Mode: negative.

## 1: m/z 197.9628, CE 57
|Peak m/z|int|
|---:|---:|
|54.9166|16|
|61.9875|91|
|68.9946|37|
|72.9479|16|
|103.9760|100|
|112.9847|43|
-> Likely salt cluster ion: C2NO5F3Na-. Eluted at 212 s.

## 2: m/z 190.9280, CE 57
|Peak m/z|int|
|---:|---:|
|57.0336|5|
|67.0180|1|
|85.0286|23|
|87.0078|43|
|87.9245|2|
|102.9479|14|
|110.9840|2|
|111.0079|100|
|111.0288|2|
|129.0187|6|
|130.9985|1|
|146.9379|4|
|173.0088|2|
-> Reads as inorganic or metal-containing ion. This scan alone may not settle the call. The spectrum may be mixed. Eluted at 212 s.

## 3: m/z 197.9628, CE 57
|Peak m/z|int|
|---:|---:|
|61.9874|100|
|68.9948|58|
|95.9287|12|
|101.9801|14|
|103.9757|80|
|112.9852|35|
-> Likely salt cluster ion: C2NO5F3Na-. Eluted at 221 s.

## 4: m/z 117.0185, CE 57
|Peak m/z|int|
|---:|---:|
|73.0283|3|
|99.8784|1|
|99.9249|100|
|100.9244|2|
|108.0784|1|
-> The ion is C4H5O4-. The spectrum may be mixed. Eluted at 223 s.

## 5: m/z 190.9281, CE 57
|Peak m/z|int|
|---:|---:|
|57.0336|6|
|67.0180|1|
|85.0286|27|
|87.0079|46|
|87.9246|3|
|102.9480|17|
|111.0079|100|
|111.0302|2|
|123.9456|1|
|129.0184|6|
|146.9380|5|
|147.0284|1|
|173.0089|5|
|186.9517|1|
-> Reads as inorganic or metal-containing ion. This scan alone may not settle the call. The spectrum may be mixed. Eluted at 221 s.

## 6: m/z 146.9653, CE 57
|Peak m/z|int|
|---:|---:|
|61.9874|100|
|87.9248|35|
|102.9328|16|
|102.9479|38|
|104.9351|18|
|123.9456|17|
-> Reads as inorganic or metal-containing ion. This scan alone may not settle the call. The spectrum may be mixed. Eluted at 212 s.

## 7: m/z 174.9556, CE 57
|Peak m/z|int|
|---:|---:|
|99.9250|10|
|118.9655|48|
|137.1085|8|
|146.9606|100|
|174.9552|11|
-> Likely calcium adduct ion: CaC3H3O6-. Eluted at 211 s.

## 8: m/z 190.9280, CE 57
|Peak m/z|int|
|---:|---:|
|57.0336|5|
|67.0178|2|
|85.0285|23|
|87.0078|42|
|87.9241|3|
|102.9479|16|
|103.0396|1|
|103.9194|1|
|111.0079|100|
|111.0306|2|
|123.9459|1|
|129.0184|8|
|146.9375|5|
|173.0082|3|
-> Reads as inorganic or metal-containing ion. This scan alone may not settle the call. The spectrum may be mixed. Eluted at 217 s.

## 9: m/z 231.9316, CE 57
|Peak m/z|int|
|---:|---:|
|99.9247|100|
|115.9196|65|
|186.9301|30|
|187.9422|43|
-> Reads as inorganic or metal-containing ion. Eluted at 217 s.

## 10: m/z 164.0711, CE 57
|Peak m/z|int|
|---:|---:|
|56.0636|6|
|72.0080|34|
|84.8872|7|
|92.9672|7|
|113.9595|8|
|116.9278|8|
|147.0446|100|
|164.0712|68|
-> [M-H]- of C9H11NO2, probably Phenylalanine, NC(Cc1ccccc1)C(=O)O. Eluted at 211 s.
Annotated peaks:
72.0080: C2H2NO2-
147.0446: C9H7O2-
164.0712: precursor
Chance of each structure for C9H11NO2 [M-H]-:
Phenylalanine, NC(Cc1ccccc1)C(=O)O 0.74
not listed 0.26

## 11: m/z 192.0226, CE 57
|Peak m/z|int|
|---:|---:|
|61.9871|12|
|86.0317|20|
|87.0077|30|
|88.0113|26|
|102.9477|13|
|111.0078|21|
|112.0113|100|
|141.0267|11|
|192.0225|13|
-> The ion is C6H7O7-. What was isolated is the M+1 isotope of that ion. Eluted at 214 s.

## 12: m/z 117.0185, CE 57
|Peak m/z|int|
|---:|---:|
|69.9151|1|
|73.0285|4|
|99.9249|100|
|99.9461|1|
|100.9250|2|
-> The ion is C4H5O4-. The spectrum may be mixed. Eluted at 219 s.

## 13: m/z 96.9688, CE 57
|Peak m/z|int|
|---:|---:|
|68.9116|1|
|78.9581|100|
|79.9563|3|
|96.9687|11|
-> Tentative composition CH2ClO3-. This scan alone may not settle the call. Eluted at 222 s.
Annotated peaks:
78.9581: CClO2-
96.9687: precursor

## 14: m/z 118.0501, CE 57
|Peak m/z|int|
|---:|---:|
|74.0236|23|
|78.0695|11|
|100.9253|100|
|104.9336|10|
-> The ion is C4H8NO3-. This scan alone may not settle the call. The spectrum may be mixed. Eluted at 211 s.

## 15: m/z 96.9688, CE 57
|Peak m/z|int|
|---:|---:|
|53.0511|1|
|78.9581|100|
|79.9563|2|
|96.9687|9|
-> Tentative composition CH2ClO3-. This scan alone may not settle the call. Eluted at 218 s.
Annotated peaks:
78.9581: CClO2-
96.9687: precursor

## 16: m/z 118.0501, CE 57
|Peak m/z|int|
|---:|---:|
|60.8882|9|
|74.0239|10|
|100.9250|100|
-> Tentative composition C4H8NO3-. The spectrum may be mixed. Eluted at 220 s.

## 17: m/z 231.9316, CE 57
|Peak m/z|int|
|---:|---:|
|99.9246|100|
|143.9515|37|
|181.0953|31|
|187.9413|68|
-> Reads as inorganic or metal-containing ion. Eluted at 221 s.

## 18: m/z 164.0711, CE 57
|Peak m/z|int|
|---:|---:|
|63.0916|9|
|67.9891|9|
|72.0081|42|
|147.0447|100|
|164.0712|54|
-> [M-H]- of C9H11NO2; a weak lead is Phenylalanine, NC(Cc1ccccc1)C(=O)O or something close to it. Eluted at 215 s.
Annotated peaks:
72.0081: C2H2NO2-
147.0447: C9H7O2-
164.0712: precursor
Chance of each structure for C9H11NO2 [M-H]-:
Phenylalanine, NC(Cc1ccccc1)C(=O)O 0.41
not listed 0.59

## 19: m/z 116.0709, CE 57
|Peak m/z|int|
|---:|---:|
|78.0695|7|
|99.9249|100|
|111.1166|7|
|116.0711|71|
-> Tentative composition C5H10NO2-. Eluted at 223 s.

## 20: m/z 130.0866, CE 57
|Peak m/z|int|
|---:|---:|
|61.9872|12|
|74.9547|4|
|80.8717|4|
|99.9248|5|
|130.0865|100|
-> Tentative composition C6H12NO2-. Eluted at 223 s.

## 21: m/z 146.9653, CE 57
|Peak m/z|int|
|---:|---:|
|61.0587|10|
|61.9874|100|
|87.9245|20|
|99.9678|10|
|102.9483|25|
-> Reads as inorganic or metal-containing ion. This scan alone may not settle the call. The spectrum may be mixed. Eluted at 221 s.

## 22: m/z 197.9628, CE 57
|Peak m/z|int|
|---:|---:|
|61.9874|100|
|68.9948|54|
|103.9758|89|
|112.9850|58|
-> Likely salt cluster ion: C2NO5F3Na-. Eluted at 217 s.

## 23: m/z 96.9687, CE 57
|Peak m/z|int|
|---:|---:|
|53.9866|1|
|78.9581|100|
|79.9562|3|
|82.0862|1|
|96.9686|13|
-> Reads as inorganic or metal-containing ion. Eluted at 214 s.

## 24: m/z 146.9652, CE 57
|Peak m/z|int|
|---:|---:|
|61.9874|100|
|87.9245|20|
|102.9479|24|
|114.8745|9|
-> Reads as inorganic or metal-containing ion. This scan alone may not settle the call. The spectrum may be mixed. Eluted at 216 s.

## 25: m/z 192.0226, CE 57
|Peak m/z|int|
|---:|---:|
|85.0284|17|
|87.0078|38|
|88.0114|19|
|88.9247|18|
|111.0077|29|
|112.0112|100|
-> Tentative composition C6H7O7-. What was isolated is the M+1 isotope of that ion. Eluted at 223 s.

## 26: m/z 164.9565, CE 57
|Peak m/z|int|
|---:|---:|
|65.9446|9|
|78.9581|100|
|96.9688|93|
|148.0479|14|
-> Tentative composition C2H3ClNaO5-. This ion alone may not settle the call. Eluted at 216 s.
Annotated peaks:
78.9581: CClO2-
96.9688: CH2ClO3-

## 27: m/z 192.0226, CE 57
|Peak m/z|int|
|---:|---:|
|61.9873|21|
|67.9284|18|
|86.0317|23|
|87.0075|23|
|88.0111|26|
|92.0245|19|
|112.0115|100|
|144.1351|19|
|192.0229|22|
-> Tentative composition C6H7O7-. What was isolated is the M+1 isotope of that ion. Eluted at 218 s.

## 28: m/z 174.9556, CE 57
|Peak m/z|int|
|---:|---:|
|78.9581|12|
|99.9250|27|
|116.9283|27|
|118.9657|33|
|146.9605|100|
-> Reads as inorganic or metal-containing ion. Eluted at 216 s.

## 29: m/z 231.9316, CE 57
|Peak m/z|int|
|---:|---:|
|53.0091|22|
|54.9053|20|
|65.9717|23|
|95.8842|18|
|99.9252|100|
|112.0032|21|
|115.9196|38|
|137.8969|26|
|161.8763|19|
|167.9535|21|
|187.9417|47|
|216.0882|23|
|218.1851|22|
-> Reads as inorganic or metal-containing ion. Eluted at 213 s.

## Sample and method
Mass spectrometer: Thermo Q Exactive HF hybrid Orbitrap
Material: bacterial growth medium
Medium: Brain Heart Infusion
Treatment: Betaxololhydrochloride
Run type: medium control
Dose: 20 µM
This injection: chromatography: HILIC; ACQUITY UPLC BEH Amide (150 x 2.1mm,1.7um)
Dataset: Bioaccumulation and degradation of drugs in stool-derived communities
